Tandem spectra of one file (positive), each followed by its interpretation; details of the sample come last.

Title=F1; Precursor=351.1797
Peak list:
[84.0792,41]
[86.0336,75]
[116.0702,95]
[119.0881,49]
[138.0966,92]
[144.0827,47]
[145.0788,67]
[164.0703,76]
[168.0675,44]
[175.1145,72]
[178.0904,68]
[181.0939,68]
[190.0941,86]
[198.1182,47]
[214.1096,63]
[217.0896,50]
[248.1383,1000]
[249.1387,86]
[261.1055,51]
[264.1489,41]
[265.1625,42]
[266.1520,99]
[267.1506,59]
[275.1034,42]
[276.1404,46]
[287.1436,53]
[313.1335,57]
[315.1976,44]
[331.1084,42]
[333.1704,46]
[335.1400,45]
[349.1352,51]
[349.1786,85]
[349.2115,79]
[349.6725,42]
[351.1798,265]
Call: Small ions: 116.0702 C5H10NO2+. No confident formula. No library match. Observed at 160 s.

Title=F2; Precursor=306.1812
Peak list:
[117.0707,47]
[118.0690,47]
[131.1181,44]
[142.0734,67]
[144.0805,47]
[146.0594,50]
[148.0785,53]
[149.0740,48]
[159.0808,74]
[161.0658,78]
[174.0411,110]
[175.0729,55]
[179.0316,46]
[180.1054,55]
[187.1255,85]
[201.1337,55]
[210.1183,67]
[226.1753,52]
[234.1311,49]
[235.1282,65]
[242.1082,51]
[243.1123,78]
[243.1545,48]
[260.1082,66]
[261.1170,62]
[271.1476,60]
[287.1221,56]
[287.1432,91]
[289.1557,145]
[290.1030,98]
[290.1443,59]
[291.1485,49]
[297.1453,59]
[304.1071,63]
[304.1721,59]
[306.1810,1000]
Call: Best ion formula, uncertain: C16H24N3O3+. Observed at 161 s.

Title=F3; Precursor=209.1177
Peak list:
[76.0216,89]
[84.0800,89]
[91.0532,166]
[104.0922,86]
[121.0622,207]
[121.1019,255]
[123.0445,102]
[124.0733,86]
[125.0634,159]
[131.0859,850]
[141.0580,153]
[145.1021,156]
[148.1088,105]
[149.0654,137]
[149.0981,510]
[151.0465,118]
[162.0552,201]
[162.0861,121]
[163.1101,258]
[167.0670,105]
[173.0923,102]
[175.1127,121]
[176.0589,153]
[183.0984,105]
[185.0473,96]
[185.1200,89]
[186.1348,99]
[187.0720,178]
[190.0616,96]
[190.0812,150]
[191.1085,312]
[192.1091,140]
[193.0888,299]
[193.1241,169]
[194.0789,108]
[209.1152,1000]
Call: Losses from the precursor: CH2O2 + H2O to 145.1021. Small ions: 131.0859 C10H11+, 123.0445 C7H7O2+, 121.1019 C9H13+. No confident formula. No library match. Observed at 161 s.

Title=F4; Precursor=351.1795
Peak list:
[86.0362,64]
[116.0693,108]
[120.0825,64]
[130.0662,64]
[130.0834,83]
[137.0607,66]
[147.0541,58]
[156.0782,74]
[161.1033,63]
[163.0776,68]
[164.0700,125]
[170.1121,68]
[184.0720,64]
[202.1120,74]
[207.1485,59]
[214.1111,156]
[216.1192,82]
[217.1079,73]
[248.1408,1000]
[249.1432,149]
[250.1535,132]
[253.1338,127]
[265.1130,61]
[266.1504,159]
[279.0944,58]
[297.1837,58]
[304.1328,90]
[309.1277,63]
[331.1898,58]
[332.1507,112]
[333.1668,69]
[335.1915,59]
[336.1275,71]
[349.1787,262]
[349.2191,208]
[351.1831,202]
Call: No confident formula. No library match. Observed at 162 s.

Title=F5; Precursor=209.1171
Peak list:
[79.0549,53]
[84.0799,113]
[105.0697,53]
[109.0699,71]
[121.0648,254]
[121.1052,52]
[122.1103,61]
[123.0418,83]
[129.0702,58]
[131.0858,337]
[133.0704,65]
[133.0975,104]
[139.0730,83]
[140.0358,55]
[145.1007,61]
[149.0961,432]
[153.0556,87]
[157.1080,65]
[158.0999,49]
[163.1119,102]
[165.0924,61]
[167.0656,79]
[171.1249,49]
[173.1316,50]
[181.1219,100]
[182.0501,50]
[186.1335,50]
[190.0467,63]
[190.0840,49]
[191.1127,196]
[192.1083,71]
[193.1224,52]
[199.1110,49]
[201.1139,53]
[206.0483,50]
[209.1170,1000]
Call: Losses from the precursor: CO to 181.1219, CH2O2 to 163.1119, C4H8 to 153.0556, C2H4O2 to 149.0961. Small ions: 163.1119 C11H15O+, 149.0961 C10H13O+, 145.1007 C11H13+, 131.0858 C10H11+, 121.0648 C8H9O+, 105.0697 C8H9+, 79.0549 C6H7+. No confident formula. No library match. Observed at 162 s.

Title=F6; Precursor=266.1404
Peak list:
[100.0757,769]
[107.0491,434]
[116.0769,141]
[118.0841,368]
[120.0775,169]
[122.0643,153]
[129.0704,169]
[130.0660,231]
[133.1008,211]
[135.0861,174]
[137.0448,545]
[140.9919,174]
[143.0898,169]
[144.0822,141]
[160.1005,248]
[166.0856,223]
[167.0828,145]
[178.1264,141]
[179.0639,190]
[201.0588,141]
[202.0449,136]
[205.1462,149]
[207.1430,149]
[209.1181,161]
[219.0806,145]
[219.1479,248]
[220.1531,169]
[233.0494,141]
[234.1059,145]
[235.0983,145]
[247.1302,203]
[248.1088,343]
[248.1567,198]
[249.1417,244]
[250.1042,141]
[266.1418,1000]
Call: Losses from the precursor: CH5N to 235.0983. Small ions: 133.1008 C10H13+, 129.0704 C10H9+, 107.0491 C7H7O+, 100.0757 C5H10NO+. No confident formula. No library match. Observed at 162 s.

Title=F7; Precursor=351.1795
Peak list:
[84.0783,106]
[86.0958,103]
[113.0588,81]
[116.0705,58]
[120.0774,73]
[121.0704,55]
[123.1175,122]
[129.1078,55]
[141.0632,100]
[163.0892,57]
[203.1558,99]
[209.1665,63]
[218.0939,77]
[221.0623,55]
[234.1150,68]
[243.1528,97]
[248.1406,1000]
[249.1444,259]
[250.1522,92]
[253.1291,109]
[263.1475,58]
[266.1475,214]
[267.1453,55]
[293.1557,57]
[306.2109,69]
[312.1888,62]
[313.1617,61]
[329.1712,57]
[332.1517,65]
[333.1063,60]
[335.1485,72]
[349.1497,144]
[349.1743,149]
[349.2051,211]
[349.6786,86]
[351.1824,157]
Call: Small ions: 116.0705 C5H10NO2+, 86.0958 C5H12N+. No confident formula. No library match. Observed at 163 s.

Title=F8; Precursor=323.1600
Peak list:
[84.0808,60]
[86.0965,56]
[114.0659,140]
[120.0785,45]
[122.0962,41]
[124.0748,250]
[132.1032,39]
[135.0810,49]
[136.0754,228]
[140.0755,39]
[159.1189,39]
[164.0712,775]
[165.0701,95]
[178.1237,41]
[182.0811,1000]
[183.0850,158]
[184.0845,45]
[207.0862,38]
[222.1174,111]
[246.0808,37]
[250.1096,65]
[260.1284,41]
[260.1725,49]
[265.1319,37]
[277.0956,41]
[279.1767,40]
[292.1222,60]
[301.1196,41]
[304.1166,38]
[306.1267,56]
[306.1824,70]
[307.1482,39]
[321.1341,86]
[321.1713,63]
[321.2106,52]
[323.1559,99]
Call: Best ion formula, uncertain: C16H23N2O5+. Observed at 164 s.
Fragment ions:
  84.0808 C5H10N+
  86.0965 C5H12N+
  122.0962 C8H12N+
  124.0748 C7H10NO+
  135.0810 C9H11O+
  136.0754 C8H10NO+
  164.0712 C9H10NO2+
  165.0701 C13H9+
  182.0811 C9H12NO3+
  260.1284 C15H18NO3+ (CH5NO2 lost)

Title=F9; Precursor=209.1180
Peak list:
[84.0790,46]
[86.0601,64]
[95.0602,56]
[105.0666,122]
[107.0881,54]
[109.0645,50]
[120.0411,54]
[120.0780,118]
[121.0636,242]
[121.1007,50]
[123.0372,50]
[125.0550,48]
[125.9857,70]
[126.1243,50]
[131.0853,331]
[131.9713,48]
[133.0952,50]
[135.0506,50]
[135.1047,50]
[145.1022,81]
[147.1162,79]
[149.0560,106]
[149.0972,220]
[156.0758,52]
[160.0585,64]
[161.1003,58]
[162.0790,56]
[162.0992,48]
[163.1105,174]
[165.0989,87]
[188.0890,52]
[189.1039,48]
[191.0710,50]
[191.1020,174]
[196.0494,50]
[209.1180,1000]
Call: Losses from the precursor: C2H4O2 to 149.0972, CH2O2 + H2O to 145.1022. Small ions: 147.1162 C11H15+, 131.0853 C10H11+, 121.1007 C9H13+, 109.0645 C7H9O+, 86.0601 C4H8NO+. No confident formula. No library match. Observed at 164 s.

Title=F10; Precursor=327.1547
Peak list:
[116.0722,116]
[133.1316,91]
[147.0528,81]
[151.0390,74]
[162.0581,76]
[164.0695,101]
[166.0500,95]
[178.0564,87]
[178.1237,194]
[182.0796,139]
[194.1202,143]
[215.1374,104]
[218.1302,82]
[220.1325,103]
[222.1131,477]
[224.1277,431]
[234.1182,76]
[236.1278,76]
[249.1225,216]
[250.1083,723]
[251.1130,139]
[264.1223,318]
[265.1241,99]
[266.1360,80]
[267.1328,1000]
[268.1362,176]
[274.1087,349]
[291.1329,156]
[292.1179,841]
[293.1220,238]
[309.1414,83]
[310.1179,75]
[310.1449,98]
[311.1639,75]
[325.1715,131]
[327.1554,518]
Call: Best ion formula, uncertain: C15H23N2O6+. Observed at 165 s.
Fragment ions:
  151.0390 C8H7O3+
  166.0500 C8H8NO3+
  220.1325 C13H18NO2+
  222.1131 C12H16NO3+
  224.1277 C12H18NO3+
  236.1278 C13H18NO3+ (C2H5NO3 lost)
  249.1225 C13H17N2O3+ (C2H6O3 lost)
  250.1083 C13H16NO4+ (C2H7NO2 lost)
  264.1223 C14H18NO4+ (CH5NO2 lost)
  267.1328 C13H19N2O4+ (C2H4O2 lost)
  291.1329 C15H19N2O4+ (2 H2O lost)
  292.1179 C15H18NO5+ (H2O + NH3 lost)
  327.1554 precursor

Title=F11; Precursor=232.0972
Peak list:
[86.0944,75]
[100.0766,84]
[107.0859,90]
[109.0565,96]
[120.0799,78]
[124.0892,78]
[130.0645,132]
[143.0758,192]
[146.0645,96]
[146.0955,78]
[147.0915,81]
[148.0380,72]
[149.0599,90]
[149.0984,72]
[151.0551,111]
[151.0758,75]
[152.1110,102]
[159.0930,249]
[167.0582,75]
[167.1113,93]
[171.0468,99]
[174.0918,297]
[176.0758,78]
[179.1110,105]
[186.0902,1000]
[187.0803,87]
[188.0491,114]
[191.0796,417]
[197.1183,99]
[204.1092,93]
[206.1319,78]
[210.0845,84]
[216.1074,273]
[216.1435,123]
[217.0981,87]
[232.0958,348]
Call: Best ion formula, uncertain: C13H14NO3+. Observed at 166 s.

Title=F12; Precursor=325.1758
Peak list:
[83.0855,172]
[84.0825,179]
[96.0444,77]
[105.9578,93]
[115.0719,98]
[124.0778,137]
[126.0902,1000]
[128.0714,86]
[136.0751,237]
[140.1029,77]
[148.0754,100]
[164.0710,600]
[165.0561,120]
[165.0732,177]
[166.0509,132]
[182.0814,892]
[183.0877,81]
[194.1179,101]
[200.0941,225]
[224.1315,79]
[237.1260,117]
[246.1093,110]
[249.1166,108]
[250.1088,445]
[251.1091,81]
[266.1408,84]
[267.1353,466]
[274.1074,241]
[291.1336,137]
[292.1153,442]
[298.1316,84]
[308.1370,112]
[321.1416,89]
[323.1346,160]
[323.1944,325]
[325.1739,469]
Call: Best ion formula, uncertain: C16H25N2O5+. This ion alone may not settle the call. Observed at 167 s.

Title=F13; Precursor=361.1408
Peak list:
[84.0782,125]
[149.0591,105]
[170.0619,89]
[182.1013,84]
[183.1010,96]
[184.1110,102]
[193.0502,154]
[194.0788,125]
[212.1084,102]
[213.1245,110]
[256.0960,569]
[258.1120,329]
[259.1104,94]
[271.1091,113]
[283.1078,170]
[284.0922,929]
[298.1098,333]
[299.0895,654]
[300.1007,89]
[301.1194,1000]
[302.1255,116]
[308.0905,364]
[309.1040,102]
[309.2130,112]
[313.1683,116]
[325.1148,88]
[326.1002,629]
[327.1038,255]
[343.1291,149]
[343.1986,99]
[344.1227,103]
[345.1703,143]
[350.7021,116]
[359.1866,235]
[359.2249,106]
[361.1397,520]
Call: Best ion formula, uncertain: C18H21N2O6+. This scan alone may not settle the call. Observed at 167 s.
Fragment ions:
  149.0591 C9H9O2+
  183.1010 C10H15O3+
  193.0502 C10H9O4+
  256.0960 C15H14NO3+
  258.1120 C15H16NO3+
  283.1078 C16H15N2O3+ (C2H6O3 lost)
  284.0922 C16H14NO4+ (C2H7NO2 lost)
  301.1194 C16H17N2O4+ (C2H4O2 lost)
  308.0905 C18H14NO4+ (2 H2O + NH3 lost)
  343.1291 C18H19N2O5+ (H2O lost)
  361.1397 precursor

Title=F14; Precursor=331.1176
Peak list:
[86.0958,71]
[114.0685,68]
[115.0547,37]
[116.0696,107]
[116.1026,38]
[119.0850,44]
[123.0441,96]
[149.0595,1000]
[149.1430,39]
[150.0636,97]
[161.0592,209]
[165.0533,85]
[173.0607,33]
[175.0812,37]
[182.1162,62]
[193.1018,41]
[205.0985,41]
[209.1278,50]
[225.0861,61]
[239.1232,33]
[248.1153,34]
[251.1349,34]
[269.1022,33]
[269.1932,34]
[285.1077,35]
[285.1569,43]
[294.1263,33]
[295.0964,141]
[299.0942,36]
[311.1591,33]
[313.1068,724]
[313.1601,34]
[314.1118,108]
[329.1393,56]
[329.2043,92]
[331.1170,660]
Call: Best ion formula, uncertain: C18H19O6+. This scan alone may not settle the call. Observed at 168 s.
Fragment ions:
  119.0850 C9H11+
  123.0441 C7H7O2+
  149.0595 C9H9O2+
  161.0592 C10H9O2+
  193.1018 C15H13+
  295.0964 C18H15O4+ (2 H2O lost)
  313.1068 C18H17O5+ (H2O lost)
  331.1170 precursor

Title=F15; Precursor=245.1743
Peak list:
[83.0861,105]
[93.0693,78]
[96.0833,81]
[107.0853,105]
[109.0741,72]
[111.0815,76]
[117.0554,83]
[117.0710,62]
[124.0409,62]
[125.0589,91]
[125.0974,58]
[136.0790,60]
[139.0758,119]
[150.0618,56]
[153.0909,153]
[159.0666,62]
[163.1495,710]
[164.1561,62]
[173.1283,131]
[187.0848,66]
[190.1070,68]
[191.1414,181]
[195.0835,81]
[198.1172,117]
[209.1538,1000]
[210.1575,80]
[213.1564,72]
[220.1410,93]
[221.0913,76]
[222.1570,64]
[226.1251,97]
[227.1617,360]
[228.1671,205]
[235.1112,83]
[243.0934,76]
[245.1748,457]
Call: Likely formula C13H24O4 ([M+H]+, ion C13H25O4+). Observed at 168 s.

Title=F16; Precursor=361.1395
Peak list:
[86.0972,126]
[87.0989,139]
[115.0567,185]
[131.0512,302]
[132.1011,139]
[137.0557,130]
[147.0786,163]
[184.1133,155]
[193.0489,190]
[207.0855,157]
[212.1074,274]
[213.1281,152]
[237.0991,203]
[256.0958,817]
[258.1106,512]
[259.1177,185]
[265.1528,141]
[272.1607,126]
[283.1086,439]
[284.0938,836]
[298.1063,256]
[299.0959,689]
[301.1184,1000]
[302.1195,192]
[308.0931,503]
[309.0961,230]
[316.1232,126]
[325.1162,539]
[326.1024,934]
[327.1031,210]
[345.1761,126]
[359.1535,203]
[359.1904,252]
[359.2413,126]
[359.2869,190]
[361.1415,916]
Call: Best ion formula, uncertain: C18H21N2O6+. Observed at 168 s.
Fragment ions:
  86.0972 C5H12N+
  132.1011 C6H14NO2+
  137.0557 C3H9N2O4+
  193.0489 C10H9O4+
  207.0855 C8H15O6+
  212.1074 C14H14NO+
  213.1281 C15H17O+
  237.0991 C12H15NO4+•
  256.0958 C15H14NO3+
  258.1106 C12H18O6+•
  283.1086 C16H15N2O3+ (C2H6O3 lost)
  298.1063 C17H16NO4+ (CH5NO2 lost)
  301.1184 C16H17N2O4+ (C2H4O2 lost)
  308.0931 C18H14NO4+ (2 H2O + NH3 lost)
  326.1024 C18H16NO5+ (H2O + NH3 lost)
  361.1415 precursor

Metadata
Source: Mus musculus
Mass spectrometer: maXis
Sample metadata: health: no IgA; strain: FVB; antibiotics: none; material: feces; method: reverse phase C18, ESI positive, maXis Impact HD; treatment: normal chow diet; time: 4 months; extract: ethanol-water (9:1)
Title: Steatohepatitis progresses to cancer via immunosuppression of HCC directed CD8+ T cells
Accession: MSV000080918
